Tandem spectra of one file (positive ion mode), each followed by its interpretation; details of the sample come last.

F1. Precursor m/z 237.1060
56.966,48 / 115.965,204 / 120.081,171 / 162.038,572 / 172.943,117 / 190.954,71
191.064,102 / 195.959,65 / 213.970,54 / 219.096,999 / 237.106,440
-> Likely formula C12H16N2OS ([M+H]+, ion C12H17N2OS+). This scan alone may not settle the call. Estimated probability 0.76. RT 2.1 min.

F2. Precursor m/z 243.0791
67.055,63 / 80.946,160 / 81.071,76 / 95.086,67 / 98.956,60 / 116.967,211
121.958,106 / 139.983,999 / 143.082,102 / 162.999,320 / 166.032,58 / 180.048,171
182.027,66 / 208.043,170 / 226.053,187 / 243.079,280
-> Probably not a sample metabolite as such: iron adduct ion, FeC9H19N2O2+. This scan alone may not settle the call. Estimated probability 0.87. RT 2.0 min.

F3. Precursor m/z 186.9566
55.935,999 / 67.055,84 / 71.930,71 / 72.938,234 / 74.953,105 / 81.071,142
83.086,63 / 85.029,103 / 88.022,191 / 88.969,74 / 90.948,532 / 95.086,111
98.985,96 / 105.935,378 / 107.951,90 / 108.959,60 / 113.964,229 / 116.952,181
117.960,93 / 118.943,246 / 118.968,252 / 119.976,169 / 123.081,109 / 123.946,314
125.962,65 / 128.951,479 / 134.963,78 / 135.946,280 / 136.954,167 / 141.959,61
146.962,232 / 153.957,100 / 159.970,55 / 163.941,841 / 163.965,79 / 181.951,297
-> Reads as inorganic or metal-containing ion. Estimated probability 0.80. RT 2.0 min.

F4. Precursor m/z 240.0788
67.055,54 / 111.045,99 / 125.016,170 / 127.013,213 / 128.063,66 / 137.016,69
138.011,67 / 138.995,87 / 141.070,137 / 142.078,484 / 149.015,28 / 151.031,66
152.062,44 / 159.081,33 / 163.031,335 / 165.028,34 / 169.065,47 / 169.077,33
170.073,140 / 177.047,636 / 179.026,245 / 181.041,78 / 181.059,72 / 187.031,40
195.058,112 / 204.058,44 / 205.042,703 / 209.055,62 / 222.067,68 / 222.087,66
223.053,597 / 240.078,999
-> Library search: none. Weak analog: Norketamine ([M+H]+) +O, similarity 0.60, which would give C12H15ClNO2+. Tentative formulas, best first: C12H15ClNO2+ (82% of fragment height). The first would be C12H14ClNO2 as [M+H]+. Assuming C12H15ClNO2+: fragment formulas: 223.053 C12H12ClO2+, 205.042 C12H10ClO+, 177.047 C11H10Cl+, 163.031 C10H8Cl+. Losses from the precursor: NH3 to 223.053, H2O + NH3 to 205.042, CH3NO to 195.058. RT 2.0 min.

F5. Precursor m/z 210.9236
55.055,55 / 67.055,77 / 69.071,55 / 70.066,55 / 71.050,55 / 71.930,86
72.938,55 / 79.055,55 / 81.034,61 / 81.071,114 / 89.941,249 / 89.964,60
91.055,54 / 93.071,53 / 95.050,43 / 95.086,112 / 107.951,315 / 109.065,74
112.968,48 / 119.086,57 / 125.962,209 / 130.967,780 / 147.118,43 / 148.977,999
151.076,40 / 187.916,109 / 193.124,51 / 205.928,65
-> Reads as inorganic or metal-containing ion. Estimated probability 0.80. RT 2.0 min.

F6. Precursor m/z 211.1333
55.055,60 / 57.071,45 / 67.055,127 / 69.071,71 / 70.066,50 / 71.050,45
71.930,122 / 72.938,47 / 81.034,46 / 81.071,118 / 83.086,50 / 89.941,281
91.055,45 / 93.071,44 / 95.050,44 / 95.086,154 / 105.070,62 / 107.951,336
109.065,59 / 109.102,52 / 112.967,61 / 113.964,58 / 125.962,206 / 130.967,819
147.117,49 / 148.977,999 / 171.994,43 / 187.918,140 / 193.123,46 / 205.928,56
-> Ion formula probably C12H19O3+. This spectrum alone may not be enough to confirm it. Much of the strong signal is not assigned to this ion. RT 2.0 min.

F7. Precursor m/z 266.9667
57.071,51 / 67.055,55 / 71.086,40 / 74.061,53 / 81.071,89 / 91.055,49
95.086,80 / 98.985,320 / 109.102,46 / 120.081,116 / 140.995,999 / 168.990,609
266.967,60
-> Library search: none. Tentative formulas, best first: C3H9O10P2+ (45% of fragment height); C5H9KO8P+ (59% of fragment height). The first would be C3H8O10P2 as [M+H]+. Losses from the precursor: H3PO4 to 168.990. RT 2.0 min.

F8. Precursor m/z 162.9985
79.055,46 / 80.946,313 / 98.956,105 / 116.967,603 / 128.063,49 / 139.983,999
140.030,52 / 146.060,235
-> Reads as inorganic or metal-containing ion. This scan alone may not settle the call. Estimated probability 0.77. RT 2.1 min.

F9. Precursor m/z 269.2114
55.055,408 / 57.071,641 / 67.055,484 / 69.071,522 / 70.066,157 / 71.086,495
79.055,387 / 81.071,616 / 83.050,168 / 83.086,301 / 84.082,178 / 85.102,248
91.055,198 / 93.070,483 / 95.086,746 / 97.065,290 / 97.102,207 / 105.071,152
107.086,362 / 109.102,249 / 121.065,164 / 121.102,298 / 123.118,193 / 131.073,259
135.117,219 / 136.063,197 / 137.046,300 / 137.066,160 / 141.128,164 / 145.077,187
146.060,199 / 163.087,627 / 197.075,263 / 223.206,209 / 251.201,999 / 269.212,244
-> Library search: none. No formula scored well. Low-mass fragments fit 95.086 C7H11+, 81.071 C6H9+, 57.071 C4H9+. RT 2.1 min.

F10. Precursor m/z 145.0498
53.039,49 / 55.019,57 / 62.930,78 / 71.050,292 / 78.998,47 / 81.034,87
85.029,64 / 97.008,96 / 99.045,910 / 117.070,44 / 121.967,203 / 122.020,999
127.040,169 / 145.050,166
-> Ion formula C6H9O4+; adduct and structure open. Estimated probability 0.99. RT 2.1 min.

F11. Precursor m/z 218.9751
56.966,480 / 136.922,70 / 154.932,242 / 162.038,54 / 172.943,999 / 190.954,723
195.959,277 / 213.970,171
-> Reads as inorganic or metal-containing ion. Estimated probability 0.80. RT 2.1 min.

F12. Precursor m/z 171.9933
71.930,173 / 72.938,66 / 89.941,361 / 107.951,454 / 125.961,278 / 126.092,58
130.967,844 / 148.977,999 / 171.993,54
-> Reads as inorganic or metal-containing ion. Estimated probability 0.80. RT 2.1 min.

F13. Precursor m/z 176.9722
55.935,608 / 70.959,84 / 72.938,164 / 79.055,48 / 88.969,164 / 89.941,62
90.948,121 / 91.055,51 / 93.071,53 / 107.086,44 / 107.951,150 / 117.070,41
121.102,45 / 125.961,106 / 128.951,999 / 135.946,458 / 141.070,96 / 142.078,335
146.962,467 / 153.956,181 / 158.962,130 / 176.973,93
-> Reads as inorganic or metal-containing ion. Estimated probability 0.80. RT 2.0 min.

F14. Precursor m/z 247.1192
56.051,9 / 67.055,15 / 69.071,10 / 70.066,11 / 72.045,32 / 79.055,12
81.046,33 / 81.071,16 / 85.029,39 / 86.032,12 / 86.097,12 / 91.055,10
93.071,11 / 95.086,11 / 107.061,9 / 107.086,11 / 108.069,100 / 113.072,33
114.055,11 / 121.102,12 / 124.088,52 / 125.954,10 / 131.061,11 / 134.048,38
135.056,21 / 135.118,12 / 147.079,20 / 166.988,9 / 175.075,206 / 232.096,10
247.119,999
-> Ion formula probably C12H15N4O2+. This scan alone may not settle the call. Estimated probability 0.78. RT 2.0 min.
Possible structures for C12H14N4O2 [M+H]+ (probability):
- 4-N-(2,6-dimethoxypyrimidin-4-yl)benzene-1,4-diamine, COc1cc(Nc2ccc(N)cc2)nc(OC)n1, p=0.39
- not listed, p=0.61

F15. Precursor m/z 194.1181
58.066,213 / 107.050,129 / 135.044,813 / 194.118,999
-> Likely formula C11H16NO2 ([M]+, ion C11H16NO2+). Estimated probability 0.88. RT 2.1 min.
Possible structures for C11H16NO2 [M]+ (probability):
- (4-carboxyphenyl)methyl-trimethylazanium, C[N+](C)(C)Cc1ccc(C(=O)O)cc1, p=0.57
- (3-carboxyphenyl)methyl-trimethylazanium, C[N+](C)(C)Cc1cccc(C(=O)O)c1, p=0.06
- not listed, p=0.37

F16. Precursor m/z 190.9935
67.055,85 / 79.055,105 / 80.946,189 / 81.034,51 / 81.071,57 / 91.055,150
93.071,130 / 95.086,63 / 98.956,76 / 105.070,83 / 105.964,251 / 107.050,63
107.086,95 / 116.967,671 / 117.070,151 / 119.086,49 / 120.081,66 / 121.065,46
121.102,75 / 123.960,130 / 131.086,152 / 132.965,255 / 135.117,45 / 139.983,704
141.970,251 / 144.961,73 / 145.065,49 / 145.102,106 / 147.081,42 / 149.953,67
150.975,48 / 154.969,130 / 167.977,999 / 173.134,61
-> Reads as inorganic or metal-containing ion. Estimated probability 0.80. RT 2.1 min.

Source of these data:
Species: Mus musculus
Mass spectrometer: Q Exactive Plus
This injection: method: C8 reverse phase, positive polarity, ddMS2, Q Exactive Plus; material: lung tissue; health: healthy; extract: methanol-water then dichloromethane-methanol; treatment: uninfected control; latitude and longitude as deposited: 35.19 N, 97.44 W
Study: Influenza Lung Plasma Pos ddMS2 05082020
